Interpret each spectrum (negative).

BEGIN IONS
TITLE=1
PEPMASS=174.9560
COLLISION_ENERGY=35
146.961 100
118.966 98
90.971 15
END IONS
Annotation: Probably not a sample metabolite as such: calcium adduct ion, CaC3H3O6-. (p = 0.89). Observed at 151 s.

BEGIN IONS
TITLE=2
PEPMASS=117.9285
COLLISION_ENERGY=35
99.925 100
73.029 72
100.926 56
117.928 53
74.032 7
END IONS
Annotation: Reads as inorganic or metal-containing ion. A better scan would help confirm this. (p = 0.78). Observed at 151 s.

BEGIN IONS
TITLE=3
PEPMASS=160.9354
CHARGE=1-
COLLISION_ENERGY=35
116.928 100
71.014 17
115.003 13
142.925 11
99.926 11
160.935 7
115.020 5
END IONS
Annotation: Probably not a sample metabolite as such: iron adduct ion, FeCH3N3OS-. (p = 0.95). Observed at 151 s.

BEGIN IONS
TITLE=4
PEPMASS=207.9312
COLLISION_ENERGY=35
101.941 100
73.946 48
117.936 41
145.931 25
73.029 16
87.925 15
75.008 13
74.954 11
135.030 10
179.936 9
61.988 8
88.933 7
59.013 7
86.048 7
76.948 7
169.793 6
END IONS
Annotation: Reads as inorganic or metal-containing ion. (p = 0.80). Observed at 151 s.

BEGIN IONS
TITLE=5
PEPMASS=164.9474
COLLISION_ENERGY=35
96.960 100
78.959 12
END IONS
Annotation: Reads as inorganic or metal-containing ion. (p = 0.80). Observed at 151 s.

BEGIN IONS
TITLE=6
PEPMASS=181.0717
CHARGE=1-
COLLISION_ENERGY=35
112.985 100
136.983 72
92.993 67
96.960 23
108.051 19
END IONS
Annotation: Best ion formula, uncertain: C6H13O6-. Much of the strong signal is not assigned to this ion. Observed at 152 s.

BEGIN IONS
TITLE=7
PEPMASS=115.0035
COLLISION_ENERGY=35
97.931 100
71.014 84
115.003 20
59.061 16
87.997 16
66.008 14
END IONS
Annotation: Ion formula C4H3O4-; adduct and structure open. A better scan would help confirm this. Observed at 152 s.

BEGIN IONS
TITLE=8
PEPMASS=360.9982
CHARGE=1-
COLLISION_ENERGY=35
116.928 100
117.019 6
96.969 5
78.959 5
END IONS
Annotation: Reads as inorganic or metal-containing ion. (p = 0.80). Observed at 153 s.

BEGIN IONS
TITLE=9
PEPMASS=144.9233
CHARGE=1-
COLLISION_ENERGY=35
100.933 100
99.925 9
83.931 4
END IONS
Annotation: Reads as inorganic or metal-containing ion. (p = 0.80). Observed at 153 s.

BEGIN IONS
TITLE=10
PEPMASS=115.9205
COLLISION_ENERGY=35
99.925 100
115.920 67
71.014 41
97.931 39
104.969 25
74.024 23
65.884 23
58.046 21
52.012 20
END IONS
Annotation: Reads as inorganic or metal-containing ion. (p = 0.80). Observed at 153 s.

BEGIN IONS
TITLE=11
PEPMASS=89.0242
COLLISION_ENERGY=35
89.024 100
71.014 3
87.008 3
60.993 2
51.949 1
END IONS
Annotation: Ion C3H5O3-, likely [M-H]- of C3H6O3; structure open. A better scan would help confirm this. (p = 0.74). Observed at 154 s.
Fragment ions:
  89.024: C3H5O3- (precursor)
  71.014: C3H3O2- (H2O lost)
  60.993: CHO3- (C2H4 lost)
Ranked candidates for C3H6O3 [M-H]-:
  29% Dihydroxyacetone, O=C(CO)CO
  4% Glyceraldehyde, O=CC(O)CO
  67% not listed

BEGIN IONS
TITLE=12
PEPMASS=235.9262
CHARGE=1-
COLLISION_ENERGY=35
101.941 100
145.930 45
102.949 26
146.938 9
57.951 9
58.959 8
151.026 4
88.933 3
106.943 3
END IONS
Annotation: Reads as inorganic or metal-containing ion. (p = 0.80). Observed at 155 s.

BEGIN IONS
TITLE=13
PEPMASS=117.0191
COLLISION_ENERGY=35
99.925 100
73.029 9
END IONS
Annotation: Ion formula C4H5O4-; adduct and structure open. Much of the strong signal is not assigned to this ion. The spectrum may be mixed. Observed at 155 s.

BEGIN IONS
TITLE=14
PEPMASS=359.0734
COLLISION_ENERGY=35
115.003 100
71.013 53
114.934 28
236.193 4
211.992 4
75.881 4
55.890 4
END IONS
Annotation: Best ion formula, uncertain: C13H15N2O10-. (p = 0.60). Observed at 155 s.
Fragment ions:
  115.003: C4H3O4-
  71.013: C3H3O2-

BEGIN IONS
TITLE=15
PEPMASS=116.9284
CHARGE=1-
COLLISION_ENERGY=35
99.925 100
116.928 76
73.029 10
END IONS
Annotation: Reads as inorganic or metal-containing ion. (p = 0.65). Observed at 156 s.

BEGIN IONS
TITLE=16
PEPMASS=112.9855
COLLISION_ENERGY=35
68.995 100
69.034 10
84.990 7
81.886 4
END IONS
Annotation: [M-H]- of C2HF3O2, probably Trifluoroacetic acid, O=C(O)C(F)(F)F. (p = 0.81). Observed at 156 s.
Fragment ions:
  84.990: CF3O- (CO lost)
  68.995: CF3- (CO2 lost)
Ranked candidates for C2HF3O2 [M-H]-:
  81% Trifluoroacetic acid, O=C(O)C(F)(F)F
  19% not listed

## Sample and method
Source: Homo sapiens
Instrument: Thermo Fusion Tribrid Orbitrap
This injection: clinical group: non-IBD control; treatment: none (non-IBD control); material: colon biopsy; chromatography: Reversed phase; ACQUITY UPLC CSH C18 (100 x 1 mm, 1.7 um); factor: Control; sample source: Biopsy
Project: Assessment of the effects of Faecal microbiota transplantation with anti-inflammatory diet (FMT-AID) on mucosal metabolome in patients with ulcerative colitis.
